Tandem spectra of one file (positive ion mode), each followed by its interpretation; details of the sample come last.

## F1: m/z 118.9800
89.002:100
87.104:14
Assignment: Reads as inorganic or metal-containing ion. This scan alone may not settle the call. Estimated probability 0.78. It comes off at 810 s.

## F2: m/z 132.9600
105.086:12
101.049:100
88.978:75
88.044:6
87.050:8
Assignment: Reads as inorganic or metal-containing ion. This scan alone may not settle the call. Estimated probability 0.78. It comes off at 808 s.

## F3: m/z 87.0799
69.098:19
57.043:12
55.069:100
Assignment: Best ion formula, uncertain: C5H11O+. This scan alone may not settle the call. Much of the strong signal is not assigned to this ion. It comes off at 810 s.

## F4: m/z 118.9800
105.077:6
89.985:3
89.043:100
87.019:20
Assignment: Reads as inorganic or metal-containing ion. This scan alone may not settle the call. Estimated probability 0.78. It comes off at 807 s.

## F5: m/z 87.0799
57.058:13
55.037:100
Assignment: Best ion formula, uncertain: C5H11O+. This scan alone may not settle the call. Much of the strong signal is not assigned to this ion. It comes off at 812 s.

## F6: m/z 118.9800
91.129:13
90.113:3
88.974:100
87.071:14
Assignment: Reads as inorganic or metal-containing ion. This scan alone may not settle the call. Estimated probability 0.78. It comes off at 812 s.

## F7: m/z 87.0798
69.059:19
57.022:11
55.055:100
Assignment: Best ion formula, uncertain: C5H11O+. Estimated probability 0.60. It comes off at 808 s.
Candidates for C5H10O [M+H]+, with the chance of each: 2-methylbutanal, CCC(C)C=O, p=0.32 | something else, p=0.68
Annotated peaks: 55.055 C4H7+ (loss of CH4O)

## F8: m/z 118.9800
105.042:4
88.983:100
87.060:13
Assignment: Reads as inorganic or metal-containing ion. This scan alone may not settle the call. Estimated probability 0.78. It comes off at 809 s.

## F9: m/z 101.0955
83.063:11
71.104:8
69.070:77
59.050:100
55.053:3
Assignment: Likely formula C6H12O ([M+H]+, ion C6H13O+). Likely class: Organooxygen compounds. Estimated probability 0.84. It comes off at 808 s.
Candidates for C6H12O [M+H]+, with the chance of each: Methyl isobutyl ketone, CC(=O)CC(C)C, p=0.30 | 1-methoxypent-1-ene, CCCC=COC, p=0.21 | 1-methoxy-3-methylbut-1-ene, COC=CC(C)C, p=0.07 | something else, p=0.42
Annotated peaks: 59.050 C3H7O+ (loss of C3H6) | 69.070 C5H9+ (loss of CH4O)

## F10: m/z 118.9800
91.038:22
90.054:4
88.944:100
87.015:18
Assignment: Reads as inorganic or metal-containing ion. This scan alone may not settle the call. Estimated probability 0.78. It comes off at 808 s.

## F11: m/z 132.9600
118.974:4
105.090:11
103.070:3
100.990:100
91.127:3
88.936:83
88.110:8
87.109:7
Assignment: Reads as inorganic or metal-containing ion. This scan alone may not settle the call. Estimated probability 0.78. It comes off at 810 s.

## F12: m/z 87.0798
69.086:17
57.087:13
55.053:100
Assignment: Best ion formula, uncertain: C5H11O+. Estimated probability 0.60. It comes off at 807 s.
Candidates for C5H10O [M+H]+, with the chance of each: 2-methylbutanal, CCC(C)C=O, p=0.32 | something else, p=0.68
Annotated peaks: 55.053 C4H7+ (loss of CH4O)

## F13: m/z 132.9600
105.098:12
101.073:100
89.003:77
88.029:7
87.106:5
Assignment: Reads as inorganic or metal-containing ion. This scan alone may not settle the call. Estimated probability 0.78. It comes off at 812 s.

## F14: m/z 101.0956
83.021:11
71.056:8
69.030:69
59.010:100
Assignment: Best ion formula, uncertain: C6H13O+. Much of the strong signal is not assigned to this ion. It comes off at 810 s.

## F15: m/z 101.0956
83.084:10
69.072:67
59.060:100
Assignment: Best ion formula, uncertain: C6H13O+. Much of the strong signal is not assigned to this ion. It comes off at 812 s.

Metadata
Sample origin: Homo sapiens
Instrument: LTQ Orbitrap Velos (Thermo Scientific)
Run details: material: maternal plasma
Title: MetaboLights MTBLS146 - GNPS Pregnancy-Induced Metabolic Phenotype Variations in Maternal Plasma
